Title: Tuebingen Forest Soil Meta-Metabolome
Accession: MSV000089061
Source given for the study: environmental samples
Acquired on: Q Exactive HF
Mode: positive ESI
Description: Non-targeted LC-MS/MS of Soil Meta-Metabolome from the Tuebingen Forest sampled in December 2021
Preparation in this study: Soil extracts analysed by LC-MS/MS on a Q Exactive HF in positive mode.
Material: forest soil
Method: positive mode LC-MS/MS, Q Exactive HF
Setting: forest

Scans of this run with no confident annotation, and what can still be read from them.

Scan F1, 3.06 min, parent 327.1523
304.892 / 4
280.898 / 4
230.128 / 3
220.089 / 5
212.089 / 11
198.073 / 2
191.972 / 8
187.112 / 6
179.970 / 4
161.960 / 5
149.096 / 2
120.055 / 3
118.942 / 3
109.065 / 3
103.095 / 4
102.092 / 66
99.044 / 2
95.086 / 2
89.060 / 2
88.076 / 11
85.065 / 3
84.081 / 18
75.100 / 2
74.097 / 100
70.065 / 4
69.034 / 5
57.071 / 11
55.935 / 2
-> Tentative formulas, best first: C19H23N2OS+, score 0.86. The first would be C19H22N2OS as [M+H]+. Assuming C19H23N2OS+: peaks explained: 187.112 C13H15O+, 102.092 C5H12NO+, 88.076 C4H10NO+, 84.081 C5H10N+, 74.097 C4H12N+, 70.065 C4H8N+, 69.034 C4H5O+, 57.071 C4H9+.

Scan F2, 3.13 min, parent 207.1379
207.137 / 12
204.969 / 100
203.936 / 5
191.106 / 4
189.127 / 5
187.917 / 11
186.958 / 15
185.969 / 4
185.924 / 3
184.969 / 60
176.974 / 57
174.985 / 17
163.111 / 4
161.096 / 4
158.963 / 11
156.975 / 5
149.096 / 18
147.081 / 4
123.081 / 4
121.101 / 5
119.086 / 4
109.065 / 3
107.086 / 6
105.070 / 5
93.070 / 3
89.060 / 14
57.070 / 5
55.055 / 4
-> Ion formula probably C13H19O2+. Much of the strong signal is not assigned to this ion.

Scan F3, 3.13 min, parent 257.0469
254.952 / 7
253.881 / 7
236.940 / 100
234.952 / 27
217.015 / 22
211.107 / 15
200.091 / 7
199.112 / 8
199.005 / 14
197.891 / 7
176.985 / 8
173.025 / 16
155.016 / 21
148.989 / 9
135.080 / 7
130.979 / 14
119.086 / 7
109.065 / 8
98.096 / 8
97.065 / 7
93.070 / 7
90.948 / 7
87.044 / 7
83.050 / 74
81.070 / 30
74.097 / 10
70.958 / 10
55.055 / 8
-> Low-mass fragments fit 119.086 C9H11+, 109.065 C7H9O+, 97.065 C6H9O+, 93.070 C7H9+, 87.044 C4H7O2+, 83.050 C5H7O+, 81.070 C6H9+, 55.055 C4H7+.

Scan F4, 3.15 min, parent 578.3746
476.874 / 5
461.500 / 5
388.135 / 5
168.816 / 5
147.101 / 15 <C7H15O3+ (*CCOCCOCCOC)>
133.086 / 31 <C6H13O3+>
103.076 / 67 <C5H11O2+ (*CCOCCOC)>
90.063 / 6
89.060 / 79 <C4H9O2+>
87.044 / 14 <C4H7O2+>
74.097 / 20
60.053 / 6
59.050 / 100 <C3H7O+>
-> Likely COCCOCCOCCOCCOCCOCCOCCOCCOCCOCCOCCOCCO (C25H52O13, [M+NH4]+).
Chance of each structure for C25H52O13 [M+NH4]+: COCCOCCOCCOCCOCCOCCOCCOCCOCCOCCOCCOCCO: 0.71; none of these: 0.29

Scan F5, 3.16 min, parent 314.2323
227.144 / 3
221.201 / 4
218.128 / 4
216.123 / 9 <C10H18NO4+ (C7H14 lost)>
187.112 / 8
183.101 / 12
175.112 / 2
173.095 / 2
165.091 / 3
159.065 / 3
149.095 / 4
149.060 / 3
147.080 / 4
137.096 / 3
135.081 / 3
133.065 / 3
125.096 / 3
123.080 / 4
120.056 / 19
119.085 / 4
109.065 / 3
107.086 / 2
99.044 / 12 <C5H7O2+>
83.049 / 5 <C5H7O+>
81.070 / 3
75.100 / 5
74.097 / 100
57.071 / 8 <C4H9+>
-> Ion formula probably C17H32NO4+.

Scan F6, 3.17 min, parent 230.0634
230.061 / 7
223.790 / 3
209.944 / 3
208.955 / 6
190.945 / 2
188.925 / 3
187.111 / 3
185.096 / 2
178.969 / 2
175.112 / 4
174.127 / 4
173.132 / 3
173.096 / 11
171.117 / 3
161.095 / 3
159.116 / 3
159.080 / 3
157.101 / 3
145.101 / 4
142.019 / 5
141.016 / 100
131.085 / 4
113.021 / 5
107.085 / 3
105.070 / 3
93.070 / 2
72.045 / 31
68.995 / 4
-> Low-mass fragments fit 72.045 C3H6NO+.

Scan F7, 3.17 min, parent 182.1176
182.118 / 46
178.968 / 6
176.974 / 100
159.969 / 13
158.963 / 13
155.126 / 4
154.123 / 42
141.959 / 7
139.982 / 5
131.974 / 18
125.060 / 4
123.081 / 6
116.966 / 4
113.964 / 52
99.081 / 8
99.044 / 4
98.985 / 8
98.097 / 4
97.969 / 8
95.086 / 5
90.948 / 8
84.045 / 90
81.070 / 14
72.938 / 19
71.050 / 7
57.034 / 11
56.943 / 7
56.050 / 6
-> C10H16NO2+; most likely C10H15NO2 as [M+H]+. No structure assigned.

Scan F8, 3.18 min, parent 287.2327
267.883 / 7
266.893 / 3
265.894 / 20
264.936 / 5
264.906 / 4
243.138 / 4
229.120 / 3
226.893 / 4
208.882 / 3
190.875 / 3
185.095 / 3
182.117 / 8
171.081 / 5
161.059 / 3
159.117 / 3
149.096 / 3
135.117 / 3
125.096 / 4
99.044 / 3
95.086 / 5 <C7H11+ (C8H20N2O3 lost)>
93.070 / 4
83.049 / 4 <C5H7O+>
81.070 / 5 <C6H9+>
75.100 / 6
74.097 / 100 <C4H12N+>
71.050 / 3
67.054 / 3
57.071 / 12 <C4H9+>
-> Ion formula probably C15H31N2O3+. Another ion of the same compound would help confirm this.

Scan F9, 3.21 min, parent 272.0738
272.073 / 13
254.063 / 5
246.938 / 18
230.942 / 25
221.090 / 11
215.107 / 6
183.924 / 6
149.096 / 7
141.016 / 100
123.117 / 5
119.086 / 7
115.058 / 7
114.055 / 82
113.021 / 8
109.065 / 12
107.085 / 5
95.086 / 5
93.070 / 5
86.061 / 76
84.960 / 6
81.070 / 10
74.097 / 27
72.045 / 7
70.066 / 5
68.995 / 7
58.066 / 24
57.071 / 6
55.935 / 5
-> Tentative formulas, best first: C9H15NNaO7+, score 0.52. The first would be C9H15NO7 as [M+Na]+. Assuming C9H15NNaO7+: fragments: 141.016 C4H6NaO4+, 114.055 C5H8NO2+, 113.021 C3H6NaO3+, 109.065 C7H9O+, 107.085 C8H11+, 95.086 C7H11+, 93.070 C7H9+, 86.061 C4H8NO+, 81.070 C6H9+, 74.097 C4H12N+, 72.045 C3H6NO+, 70.066 C4H8N+, 68.995 CH2NaO2+, 58.066 C3H8N+, 57.071 C4H9+.

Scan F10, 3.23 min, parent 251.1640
240.971 / 21
222.961 / 100
193.086 / 12 <C11H13O3+ (C4H10 lost)>
192.138 / 17
191.106 / 11
187.917 / 11
178.971 / 47
175.111 / 15 <C12H15O+ (C3H8O2 lost)>
168.102 / 13
147.117 / 13 <C11H15+ (C4H8O3 lost)>
133.101 / 17 <C10H13+ (C5H10O3 lost)>
123.117 / 14 <C9H15+ (C6H8O3 lost)>
123.081 / 21 <C8H11O+ (C7H12O2 lost)>
111.080 / 13 <C7H11O+ (C8H12O2 lost)>
109.101 / 11 <C8H13+ (C7H10O3 lost)>
109.065 / 15 <C7H9O+ (C8H14O2 lost)>
107.086 / 14 <C8H11+ (C7H12O3 lost)>
105.070 / 12 <C8H9+ (C7H14O3 lost)>
104.107 / 11
99.044 / 12 <C5H7O2+ (C10H16O lost)>
95.086 / 32 <C7H11+ (C8H12O3 lost)>
95.049 / 11 <C6H7O+ (C9H16O2 lost)>
93.070 / 26 <C7H9+ (C8H14O3 lost)>
85.065 / 12 <C5H9O+ (C10H14O2 lost)>
85.029 / 17 <C4H5O2+ (C11H18O lost)>
84.045 / 40
59.050 / 28 <C3H7O+ (C12H16O2 lost)>
57.034 / 15 <C3H5O+ (C12H18O2 lost)>
-> Ion formula probably C15H23O3+.

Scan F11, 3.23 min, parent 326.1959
280.897 / 4
231.137 / 2
226.069 / 4
198.074 / 11
193.121 / 2
187.111 / 4
161.960 / 2
151.074 / 3
141.016 / 3
125.060 / 2
123.080 / 9 <C8H11O+>
113.059 / 2
109.065 / 3
107.085 / 4 <C8H11+>
102.092 / 17 <C5H12NO+>
99.044 / 5 <C5H7O2+>
95.086 / 3
95.049 / 3
89.060 / 2
88.076 / 3
88.039 / 4
85.065 / 4
84.081 / 10 <C5H10N+>
84.045 / 13 <C4H6NO+>
75.100 / 6
74.097 / 100 <C4H12N+>
73.029 / 3
57.071 / 9 <C4H9+>
-> C17H28NO5+; most likely C17H27NO5 as [M+H]+. No structure assigned.

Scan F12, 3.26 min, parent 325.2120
280.896 / 3
151.073 / 2
123.081 / 8 <C8H11O+>
107.086 / 2
103.095 / 3
102.092 / 54 <C5H12NO+>
99.044 / 3
97.065 / 2
95.050 / 2
85.065 / 2
84.081 / 13 <C5H10N+>
83.050 / 2
75.100 / 4
74.097 / 100 <C4H12N+>
70.066 / 4
57.070 / 9 <C4H9+>
-> Ion formula probably C17H29N2O4+. This spectrum alone may not be enough to confirm it.

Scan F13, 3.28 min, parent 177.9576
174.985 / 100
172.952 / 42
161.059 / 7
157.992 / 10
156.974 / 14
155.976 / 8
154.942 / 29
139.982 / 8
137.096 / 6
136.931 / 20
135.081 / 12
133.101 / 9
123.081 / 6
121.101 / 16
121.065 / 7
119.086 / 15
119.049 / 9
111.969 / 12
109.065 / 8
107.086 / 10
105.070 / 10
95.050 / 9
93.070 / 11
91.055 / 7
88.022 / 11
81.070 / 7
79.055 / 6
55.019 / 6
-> No annotation.

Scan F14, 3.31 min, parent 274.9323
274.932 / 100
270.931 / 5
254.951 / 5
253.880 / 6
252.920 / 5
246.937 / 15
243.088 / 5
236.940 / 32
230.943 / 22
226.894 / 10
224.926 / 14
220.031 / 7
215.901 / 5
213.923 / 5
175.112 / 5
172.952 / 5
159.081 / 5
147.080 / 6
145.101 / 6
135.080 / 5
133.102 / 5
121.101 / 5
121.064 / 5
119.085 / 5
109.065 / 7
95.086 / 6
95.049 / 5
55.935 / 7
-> Losses from the precursor: CO to 246.937, CO2 to 230.943.

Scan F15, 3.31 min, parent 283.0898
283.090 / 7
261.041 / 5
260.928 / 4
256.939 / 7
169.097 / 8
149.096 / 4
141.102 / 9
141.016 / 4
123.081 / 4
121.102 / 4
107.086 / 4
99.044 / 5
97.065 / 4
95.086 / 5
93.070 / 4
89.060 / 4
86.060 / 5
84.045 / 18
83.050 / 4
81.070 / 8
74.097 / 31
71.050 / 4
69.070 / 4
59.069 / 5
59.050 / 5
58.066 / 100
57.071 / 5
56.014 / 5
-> Tentative formulas, best first: C16H15N2OS+, score 0.52; C10H16N2NaO6+, score 0.10. The first would be C16H14N2OS as [M+H]+. Assuming C16H15N2OS+: fragment formulas: 107.086 C8H11+, 97.065 C6H9O+, 86.060 C4H8NO+, 84.045 C4H6NO+, 81.070 C6H9+, 59.050 C3H7O+, 58.066 C3H8N+, 57.071 C4H9+, 56.014 C2H2NO+.
